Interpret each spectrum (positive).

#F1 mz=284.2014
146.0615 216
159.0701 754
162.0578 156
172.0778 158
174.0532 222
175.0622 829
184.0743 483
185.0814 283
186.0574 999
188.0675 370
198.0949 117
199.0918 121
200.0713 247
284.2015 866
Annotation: Reads as calcium adduct ion (CaC13H30N3O+). Confidence 0.91. RT 4.7 min.

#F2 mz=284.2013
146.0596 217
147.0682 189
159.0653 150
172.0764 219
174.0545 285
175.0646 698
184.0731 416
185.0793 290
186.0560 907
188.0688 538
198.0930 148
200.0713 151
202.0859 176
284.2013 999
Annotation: Reads as calcium adduct ion (CaC13H30N3O+). Confidence 0.91. RT 4.7 min.

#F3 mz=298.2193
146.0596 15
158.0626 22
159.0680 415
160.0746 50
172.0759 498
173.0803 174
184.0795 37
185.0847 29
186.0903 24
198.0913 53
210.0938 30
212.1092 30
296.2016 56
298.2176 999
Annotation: [M+H]+ of C20H27NO; a weak lead is CCCCCCCCC=CCc1cc(=O)c2ccccc2[nH]1 or something close to it. Class: Quinolines and derivatives. Confidence 0.52. RT 4.6 min.
Candidates for C20H27NO [M+H]+, with the chance of each: CCCCCCCCC=CCc1cc(=O)c2ccccc2[nH]1 0.52; 2-[(E)-dec-1-enyl]-1-methylquinolin-4-one, CCCCCCCCC=Cc1cc(=O)c2ccccc2n1C 0.06; 2-octyl-1-prop-1-enylquinolin-4-one, CC=Cn1c(CCCCCCCC)cc(=O)c2ccccc21 0.04; something else 0.38
Assigned peaks: 298.2176: precursor; 212.1092: C14H14NO+ loss of C6H14; 198.0913: C13H12NO+; 186.0903: C12H12NO+; 172.0759: C11H10NO+; 160.0746: C10H10NO+

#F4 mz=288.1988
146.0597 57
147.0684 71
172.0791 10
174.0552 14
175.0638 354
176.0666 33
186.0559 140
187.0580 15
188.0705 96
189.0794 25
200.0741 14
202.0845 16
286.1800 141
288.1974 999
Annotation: Reads as calcium adduct ion (CaC17H30N+). Confidence 0.56. RT 4.9 min.

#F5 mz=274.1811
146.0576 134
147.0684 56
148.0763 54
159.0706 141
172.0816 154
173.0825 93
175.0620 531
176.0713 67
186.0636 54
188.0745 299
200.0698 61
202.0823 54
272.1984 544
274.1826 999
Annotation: Likely formula C17H23NO2 ([M+H]+, ion C17H24NO2+). RT 5.0 min.

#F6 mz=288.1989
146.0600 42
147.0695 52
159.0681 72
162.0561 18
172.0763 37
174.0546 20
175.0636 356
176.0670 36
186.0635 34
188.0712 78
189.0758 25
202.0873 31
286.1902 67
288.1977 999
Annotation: Best ion formula, uncertain: C18H26NO2+. A better scan would help confirm this. Confidence 0.79. RT 4.7 min.
Assigned peaks: 202.0873: C12H12NO2+ loss of C6H14; 188.0712: C11H10NO2+; 174.0546: C10H8NO2+; 172.0763: C11H10NO+; 162.0561: C9H8NO2+; 146.0600: C9H8NO+

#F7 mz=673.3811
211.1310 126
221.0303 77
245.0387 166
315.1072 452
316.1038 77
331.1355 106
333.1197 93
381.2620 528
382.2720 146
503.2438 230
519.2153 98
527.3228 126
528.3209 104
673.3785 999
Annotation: Best ion formula, uncertain: C32H58NaO13+. Confidence 0.58. RT 4.8 min.
Candidates for C32H58O13 [M+Na]+, with the chance of each: Rha-Rha-C10-C10, CCCCCCCC(CC(=O)O)OC(=O)CC(CCCCCCC)OC1OC(C)C(O)C(O)C1OC1OC(C)C(O)C(O)C1O 0.38; CCCCCCCC(CC(=O)O)OC(=O)CC(CCCCCCC)OC1OC(C)C(O)C(OC2OC(C)C(O)C(O)C2O)C1O 0.04; CCCCCC(C)C(CC(=O)O)OC(=O)CC(OC1OC(C)C(O)C(O)C1OC1OC(C)C(O)C(O)C1O)C(C)CCCCC 0.04; something else 0.54
Assigned peaks: 673.3785: precursor; 333.1197: C14H21O9+; 221.0303: C7H9O8+

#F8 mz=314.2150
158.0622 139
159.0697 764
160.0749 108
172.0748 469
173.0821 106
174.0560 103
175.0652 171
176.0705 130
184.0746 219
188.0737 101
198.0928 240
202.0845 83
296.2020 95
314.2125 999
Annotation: Likely formula C20H27NO2 ([M+H]+, ion C20H28NO2+). Confidence 0.76. RT 4.8 min.
Assigned peaks: 314.2125: precursor; 296.2020: C20H26NO+ loss of H2O; 202.0845: C12H12NO2+; 198.0928: C13H12NO+; 184.0746: C12H10NO+; 176.0705: C10H10NO2+; 174.0560: C10H8NO2+; 172.0748: C11H10NO+

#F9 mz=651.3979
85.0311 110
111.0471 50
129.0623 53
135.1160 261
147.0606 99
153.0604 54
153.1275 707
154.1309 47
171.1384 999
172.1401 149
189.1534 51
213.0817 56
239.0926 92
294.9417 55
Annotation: [M+H]+ of C32H58O13; a weak lead is Rha-Rha-C10-C10, CCCCCCCC(CC(=O)O)OC(=O)CC(CCCCCCC)OC1OC(C)C(O)C(O)C1OC1OC(C)C(O)C(O)C1O or something close to it. Class: Fatty Acyls. Confidence 0.59. RT 4.8 min.
Candidates for C32H58O13 [M+H]+, with the chance of each: Rha-Rha-C10-C10, CCCCCCCC(CC(=O)O)OC(=O)CC(CCCCCCC)OC1OC(C)C(O)C(O)C1OC1OC(C)C(O)C(O)C1O 0.59; CCCCCCCC(CC(=O)O)OC(=O)CC(CCCCCCC)OC1OC(C)C(O)C(OC2OC(C)C(O)C(O)C2O)C1O 0.12; something else 0.29
Assigned peaks: 239.0926: C12H15O5+; 171.1384: C10H19O2+; 153.1275: C10H17O+; 135.1160: C10H15+

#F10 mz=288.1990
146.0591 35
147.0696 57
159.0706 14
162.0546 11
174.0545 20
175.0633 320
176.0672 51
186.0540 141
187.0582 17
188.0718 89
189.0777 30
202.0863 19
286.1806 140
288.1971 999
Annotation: Reads as magnesium adduct ion (MgC14H29N2ONa+). Confidence 0.58. RT 4.9 min.

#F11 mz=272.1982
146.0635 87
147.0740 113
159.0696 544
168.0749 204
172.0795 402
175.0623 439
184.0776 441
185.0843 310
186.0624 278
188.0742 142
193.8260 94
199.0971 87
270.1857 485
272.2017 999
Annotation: Likely formula C18H25NO ([M+H]+, ion C18H26NO+). RT 4.9 min.

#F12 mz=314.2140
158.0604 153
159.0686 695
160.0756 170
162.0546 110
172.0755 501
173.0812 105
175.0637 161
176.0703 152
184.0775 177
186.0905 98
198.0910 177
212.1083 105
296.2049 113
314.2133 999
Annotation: Likely formula C20H27NO2 ([M+H]+, ion C20H28NO2+). Confidence 0.76. RT 4.7 min.
Assigned peaks: 314.2133: precursor; 212.1083: C14H14NO+; 198.0910: C13H12NO+; 186.0905: C12H12NO+; 184.0775: C12H10NO+; 176.0703: C10H10NO2+; 172.0755: C11H10NO+; 162.0546: C9H8NO2+; 160.0756: C10H10NO+; 158.0604: C10H8NO+

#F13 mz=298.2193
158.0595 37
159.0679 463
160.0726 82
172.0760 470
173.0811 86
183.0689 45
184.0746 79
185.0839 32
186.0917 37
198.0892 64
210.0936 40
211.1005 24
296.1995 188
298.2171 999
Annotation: [M+H]+ of C20H27NO; a weak lead is CCCCCCCCC=CCc1cc(=O)c2ccccc2[nH]1 or something close to it. Class: Quinolines and derivatives. Confidence 0.51. RT 4.7 min.
Candidates for C20H27NO [M+H]+, with the chance of each: CCCCCCCCC=CCc1cc(=O)c2ccccc2[nH]1 0.51; 2-[(E)-dec-1-enyl]-1-methylquinolin-4-one, CCCCCCCCC=Cc1cc(=O)c2ccccc2n1C 0.06; 2-octyl-1-prop-1-enylquinolin-4-one, CC=Cn1c(CCCCCCCC)cc(=O)c2ccccc21 0.04; something else 0.39
Assigned peaks: 298.2171: precursor; 198.0892: C13H12NO+; 186.0917: C12H12NO+; 184.0746: C12H10NO+; 172.0760: C11H10NO+; 158.0595: C10H8NO+

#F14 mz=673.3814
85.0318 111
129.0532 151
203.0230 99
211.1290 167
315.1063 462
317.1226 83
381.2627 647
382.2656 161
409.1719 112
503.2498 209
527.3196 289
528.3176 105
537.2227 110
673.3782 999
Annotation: [M+Na]+ of C32H58O13; a weak lead is Rha-Rha-C10-C10, CCCCCCCC(CC(=O)O)OC(=O)CC(CCCCCCC)OC1OC(C)C(O)C(O)C1OC1OC(C)C(O)C(O)C1O or something close to it. Class: Fatty Acyls. Confidence 0.62. RT 4.9 min.
Candidates for C32H58O13 [M+Na]+, with the chance of each: Rha-Rha-C10-C10, CCCCCCCC(CC(=O)O)OC(=O)CC(CCCCCCC)OC1OC(C)C(O)C(O)C1OC1OC(C)C(O)C(O)C1O 0.62; CCCCCCCC(CC(=O)O)OC(=O)CC(CCCCCCC)OC1OC(C)C(O)C(OC2OC(C)C(O)C(O)C2O)C1O 0.06; CCCCCCCC(CC(=O)O)OC(=O)CC(CCCCCCC)OC1(OC2OC(C)C(O)C(O)C2O)COC(C)C(O)C1O 0.05; CCCCCC(C)C(CC(=O)O)OC(=O)CC(OC1OC(C)C(O)C(O)C1OC1OC(C)C(O)C(O)C1O)C(C)CCCCC 0.04; something else 0.23
Assigned peaks: 673.3782: precursor; 527.3196: C26H48NaO9+; 211.1290: C10H20NaO3+

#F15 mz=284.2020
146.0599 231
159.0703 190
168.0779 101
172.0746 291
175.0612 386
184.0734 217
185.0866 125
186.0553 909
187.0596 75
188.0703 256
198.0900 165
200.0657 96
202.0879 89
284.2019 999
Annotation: Reads as calcium adduct ion (CaC13H30N3O+). Confidence 0.91. RT 4.8 min.

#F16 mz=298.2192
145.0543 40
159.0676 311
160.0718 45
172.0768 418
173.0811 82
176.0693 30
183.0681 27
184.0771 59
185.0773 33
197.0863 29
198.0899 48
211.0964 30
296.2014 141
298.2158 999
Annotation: [M+H]+ of C20H27NO; a weak lead is CCCCCCCCC=CCc1cc(=O)c2ccccc2[nH]1 or something close to it. Class: Quinolines and derivatives. Confidence 0.50. RT 4.6 min.
Candidates for C20H27NO [M+H]+, with the chance of each: CCCCCCCCC=CCc1cc(=O)c2ccccc2[nH]1 0.50; 2-[(E)-dec-1-enyl]-1-methylquinolin-4-one, CCCCCCCCC=Cc1cc(=O)c2ccccc2n1C 0.06; 2-octyl-1-prop-1-enylquinolin-4-one, CC=Cn1c(CCCCCCCC)cc(=O)c2ccccc21 0.04; something else 0.40
Assigned peaks: 298.2158: precursor; 198.0899: C13H12NO+; 184.0771: C12H10NO+; 172.0768: C11H10NO+

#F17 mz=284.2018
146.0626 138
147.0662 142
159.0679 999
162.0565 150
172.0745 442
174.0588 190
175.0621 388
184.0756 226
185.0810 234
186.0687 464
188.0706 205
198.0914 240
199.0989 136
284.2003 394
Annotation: Likely formula C19H25NO ([M+H]+, ion C19H26NO+). Class: Quinolines and derivatives. Confidence 0.72. RT 4.6 min.
Assigned peaks: 284.2003: precursor; 198.0914: C13H12NO+ loss of C6H14; 184.0756: C12H10NO+; 172.0745: C11H10NO+

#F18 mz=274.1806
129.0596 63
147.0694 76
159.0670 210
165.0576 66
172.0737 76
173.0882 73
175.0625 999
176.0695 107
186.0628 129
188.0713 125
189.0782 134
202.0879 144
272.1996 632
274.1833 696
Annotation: Likely formula C17H23NO2 ([M+H]+, ion C17H24NO2+). Confidence 0.89. RT 5.0 min.
Candidates for C17H23NO2 [M+H]+, with the chance of each: 1-hydroxy-2-octylquinolin-4-one, CCCCCCCCc1cc(=O)c2ccccc2n1O 0.11; 3-hydroxy-2-octyl-1H-quinolin-4-one, CCCCCCCCc1nc2ccccc2c(O)c1O (in silico) 0.05; something else 0.84
Assigned peaks: 274.1833: precursor; 202.0879: C12H12NO2+ loss of C5H12; 188.0713: C11H10NO2+ loss of C6H14; 176.0695: C10H10NO2+ loss of C7H14; 172.0737: C11H10NO+

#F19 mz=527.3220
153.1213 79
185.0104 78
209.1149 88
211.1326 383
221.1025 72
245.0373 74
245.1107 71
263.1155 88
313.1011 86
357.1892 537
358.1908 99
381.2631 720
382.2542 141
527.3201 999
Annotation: [M+Na]+ of C26H48O9; a weak lead is Rha-C10-C10, CCCCCCCC(CC(=O)O)OC(=O)CC(CCCCCCC)OC1OC(C)C(O)C(O)C1O or something close to it. Class: Fatty Acyls. A better scan would help confirm this. Confidence 0.69. RT 5.0 min.
Candidates for C26H48O9 [M+Na]+, with the chance of each: Rha-C10-C10, CCCCCCCC(CC(=O)O)OC(=O)CC(CCCCCCC)OC1OC(C)C(O)C(O)C1O 0.69; CCCCCCCCC(OC(=O)CC(CCCCCCC)OC1OC(C)C(O)C(O)C1O)C(=O)O 0.03; something else 0.28
Assigned peaks: 527.3201: precursor; 263.1155: C11H19O7+; 221.1025: C9H17O6+

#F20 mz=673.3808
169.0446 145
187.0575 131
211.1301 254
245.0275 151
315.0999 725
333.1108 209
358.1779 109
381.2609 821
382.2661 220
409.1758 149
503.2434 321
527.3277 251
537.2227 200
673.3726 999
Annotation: [M+Na]+ of C32H58O13; a weak lead is Rha-Rha-C10-C10, CCCCCCCC(CC(=O)O)OC(=O)CC(CCCCCCC)OC1OC(C)C(O)C(O)C1OC1OC(C)C(O)C(O)C1O or something close to it. Class: Fatty Acyls. A better scan would help confirm this. Confidence 0.61. RT 4.8 min.
Candidates for C32H58O13 [M+Na]+, with the chance of each: Rha-Rha-C10-C10, CCCCCCCC(CC(=O)O)OC(=O)CC(CCCCCCC)OC1OC(C)C(O)C(O)C1OC1OC(C)C(O)C(O)C1O 0.61; CCCCCCCC(CC(=O)O)OC(=O)CC(CCCCCCC)OC1OC(C)C(O)C(OC2OC(C)C(O)C(O)C2O)C1O 0.05; CCCCCCCC(CC(=O)O)OC(=O)CC(CCCCCCC)OC1(OC2OC(C)C(O)C(O)C2O)COC(C)C(O)C1O 0.05; CCCCCC(C)C(CC(=O)O)OC(=O)CC(OC1OC(C)C(O)C(O)C1OC1OC(C)C(O)C(O)C1O)C(C)CCCCC 0.04; something else 0.25
Assigned peaks: 673.3726: precursor; 211.1301: C10H20NaO3+; 187.0575: C6H12NaO5+

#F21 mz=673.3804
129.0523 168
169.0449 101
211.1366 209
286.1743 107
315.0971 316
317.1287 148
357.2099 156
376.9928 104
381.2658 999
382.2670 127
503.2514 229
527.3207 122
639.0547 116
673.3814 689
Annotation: Best ion formula, uncertain: C32H58NaO13+. Confidence 0.58. RT 5.0 min.
Candidates for C32H58O13 [M+Na]+, with the chance of each: Rha-Rha-C10-C10, CCCCCCCC(CC(=O)O)OC(=O)CC(CCCCCCC)OC1OC(C)C(O)C(O)C1OC1OC(C)C(O)C(O)C1O 0.38; CCCCCCCC(CC(=O)O)OC(=O)CC(CCCCCCC)OC1OC(C)C(O)C(OC2OC(C)C(O)C(O)C2O)C1O 0.08; something else 0.54
Assigned peaks: 673.3814: precursor; 381.2658: C22H37O5+; 129.0523: C4H10NaO3+

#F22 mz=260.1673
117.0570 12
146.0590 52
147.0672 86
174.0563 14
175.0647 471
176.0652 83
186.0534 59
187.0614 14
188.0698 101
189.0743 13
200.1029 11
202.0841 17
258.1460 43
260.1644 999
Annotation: Likely formula C16H21NO2 ([M+H]+, ion C16H22NO2+). Confidence 0.77. RT 4.7 min.
Candidates for C16H21NO2 [M+H]+, with the chance of each: 2-heptyl-3-hydroxy-4(1H)-Quinolone, CCCCCCCc1nc2ccccc2c(O)c1O 0.25; something else 0.75
Assigned peaks: 260.1644: precursor; 188.0698: C11H10NO2+ loss of C5H12; 146.0590: C9H8NO+

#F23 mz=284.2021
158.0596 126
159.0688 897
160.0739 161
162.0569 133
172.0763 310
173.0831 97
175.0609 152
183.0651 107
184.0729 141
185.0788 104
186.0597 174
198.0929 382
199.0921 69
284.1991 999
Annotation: Likely formula C19H25NO ([M+H]+, ion C19H26NO+). Class: Quinolines and derivatives. Confidence 0.86. RT 4.5 min.
Candidates for C19H25NO [M+H]+, with the chance of each: CCCCCCCCC=Cc1cc(=O)c2ccccc2[nH]1 (in silico) 0.13; 3-methyl-2-[(E)-non-1-enyl]-1H-quinolin-4-one, CCCCCCCC=Cc1[nH]c2ccccc2c(=O)c1C 0.03; something else 0.84
Assigned peaks: 284.1991: precursor; 198.0929: C13H12NO+ loss of C6H14; 172.0763: C11H10NO+; 158.0596: C10H8NO+

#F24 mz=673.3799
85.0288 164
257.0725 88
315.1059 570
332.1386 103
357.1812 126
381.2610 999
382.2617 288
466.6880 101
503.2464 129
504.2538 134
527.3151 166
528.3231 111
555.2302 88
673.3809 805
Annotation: Best ion formula, uncertain: C32H58NaO13+. Confidence 0.58. RT 4.7 min.
Candidates for C32H58O13 [M+Na]+, with the chance of each: Rha-Rha-C10-C10, CCCCCCCC(CC(=O)O)OC(=O)CC(CCCCCCC)OC1OC(C)C(O)C(O)C1OC1OC(C)C(O)C(O)C1O 0.38; something else 0.62
Assigned peaks: 673.3809: precursor; 527.3151: C26H48NaO9+; 85.0288: C4H5O2+

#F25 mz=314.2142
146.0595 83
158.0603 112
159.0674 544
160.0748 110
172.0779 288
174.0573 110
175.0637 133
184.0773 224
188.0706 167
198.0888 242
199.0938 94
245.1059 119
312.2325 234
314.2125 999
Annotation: Best ion formula, uncertain: C20H28NO2+. Confidence 0.74. RT 5.0 min.
Candidates for C20H27NO2 [M+H]+, with the chance of each: 1-hydroxy-2-[(Z)-undec-4-enyl]quinolin-4-one, CCCCCCC=CCCCc1cc(=O)c2ccccc2n1O 0.07; 1-methoxy-3-methyl-2-[(E)-non-2-enyl]quinolin-4-one, CCCCCCC=CCc1c(C)c(=O)c2ccccc2n1OC 0.05; something else 0.88
Assigned peaks: 314.2125: precursor; 188.0706: C11H10NO2+; 184.0773: C12H10NO+; 160.0748: C10H10NO+; 158.0603: C10H8NO+; 146.0595: C9H8NO+

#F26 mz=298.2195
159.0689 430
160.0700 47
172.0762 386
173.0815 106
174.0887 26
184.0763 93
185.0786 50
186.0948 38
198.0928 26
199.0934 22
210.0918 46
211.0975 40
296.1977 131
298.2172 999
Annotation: [M+H]+ of C20H27NO; a weak lead is CCCCCCCCC=CCc1cc(=O)c2ccccc2[nH]1 or something close to it. Class: Quinolines and derivatives. Confidence 0.51. RT 4.8 min.
Candidates for C20H27NO [M+H]+, with the chance of each: CCCCCCCCC=CCc1cc(=O)c2ccccc2[nH]1 0.51; 2-[(E)-dec-1-enyl]-1-methylquinolin-4-one, CCCCCCCCC=Cc1cc(=O)c2ccccc2n1C 0.06; 2-octyl-1-prop-1-enylquinolin-4-one, CC=Cn1c(CCCCCCCC)cc(=O)c2ccccc21 0.04; something else 0.39
Assigned peaks: 298.2172: precursor; 198.0928: C13H12NO+; 184.0763: C12H10NO+; 172.0762: C11H10NO+

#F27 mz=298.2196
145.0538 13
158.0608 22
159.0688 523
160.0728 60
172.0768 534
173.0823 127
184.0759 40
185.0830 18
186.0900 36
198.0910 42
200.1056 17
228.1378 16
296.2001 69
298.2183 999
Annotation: [M+H]+ of C20H27NO; a weak lead is CCCCCCCCC=CCc1cc(=O)c2ccccc2[nH]1 or something close to it. Class: Quinolines and derivatives. Confidence 0.53. RT 4.8 min.
Candidates for C20H27NO [M+H]+, with the chance of each: CCCCCCCCC=CCc1cc(=O)c2ccccc2[nH]1 0.53; 2-[(E)-dec-1-enyl]-1-methylquinolin-4-one, CCCCCCCCC=Cc1cc(=O)c2ccccc2n1C 0.06; 2-octyl-1-prop-1-enylquinolin-4-one, CC=Cn1c(CCCCCCCC)cc(=O)c2ccccc21 0.04; something else 0.37
Assigned peaks: 298.2183: precursor; 198.0910: C13H12NO+; 186.0900: C12H12NO+; 184.0759: C12H10NO+; 172.0768: C11H10NO+; 158.0608: C10H8NO+

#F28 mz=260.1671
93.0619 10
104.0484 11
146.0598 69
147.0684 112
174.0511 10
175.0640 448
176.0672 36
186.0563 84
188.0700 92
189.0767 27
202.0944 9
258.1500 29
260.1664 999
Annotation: Likely formula C16H21NO2 ([M+H]+, ion C16H22NO2+). Confidence 0.79. RT 4.7 min.
Candidates for C16H21NO2 [M+H]+, with the chance of each: 2-heptyl-3-hydroxy-4(1H)-Quinolone, CCCCCCCc1nc2ccccc2c(O)c1O 0.39; something else 0.61
Assigned peaks: 260.1664: precursor; 188.0700: C11H10NO2+ loss of C5H12; 146.0598: C9H8NO+

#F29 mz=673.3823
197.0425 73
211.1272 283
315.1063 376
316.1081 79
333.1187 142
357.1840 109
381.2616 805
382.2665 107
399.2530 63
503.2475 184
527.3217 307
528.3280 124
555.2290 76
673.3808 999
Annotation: [M+Na]+ of C32H58O13; a weak lead is Rha-Rha-C10-C10, CCCCCCCC(CC(=O)O)OC(=O)CC(CCCCCCC)OC1OC(C)C(O)C(O)C1OC1OC(C)C(O)C(O)C1O or something close to it. Class: Fatty Acyls. Confidence 0.61. RT 4.8 min.
Candidates for C32H58O13 [M+Na]+, with the chance of each: Rha-Rha-C10-C10, CCCCCCCC(CC(=O)O)OC(=O)CC(CCCCCCC)OC1OC(C)C(O)C(O)C1OC1OC(C)C(O)C(O)C1O 0.61; CCCCCCCC(CC(=O)O)OC(=O)CC(CCCCCCC)OC1OC(C)C(O)C(OC2OC(C)C(O)C(O)C2O)C1O 0.06; CCCCCCCC(CC(=O)O)OC(=O)CC(CCCCCCC)OC1(OC2OC(C)C(O)C(O)C2O)COC(C)C(O)C1O 0.05; CCCCCC(C)C(CC(=O)O)OC(=O)CC(OC1OC(C)C(O)C(O)C1OC1OC(C)C(O)C(O)C1O)C(C)CCCCC 0.04; something else 0.24

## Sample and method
Organism: Pseudomonas aeruginosa
Instrument: microTOF LC
Preparation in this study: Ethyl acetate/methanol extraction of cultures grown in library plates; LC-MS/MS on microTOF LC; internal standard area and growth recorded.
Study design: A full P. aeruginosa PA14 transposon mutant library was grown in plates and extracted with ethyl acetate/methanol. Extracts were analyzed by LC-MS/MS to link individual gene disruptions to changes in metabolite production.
Strain: PA14
Extract: ethyl acetate/methanol
Genotype: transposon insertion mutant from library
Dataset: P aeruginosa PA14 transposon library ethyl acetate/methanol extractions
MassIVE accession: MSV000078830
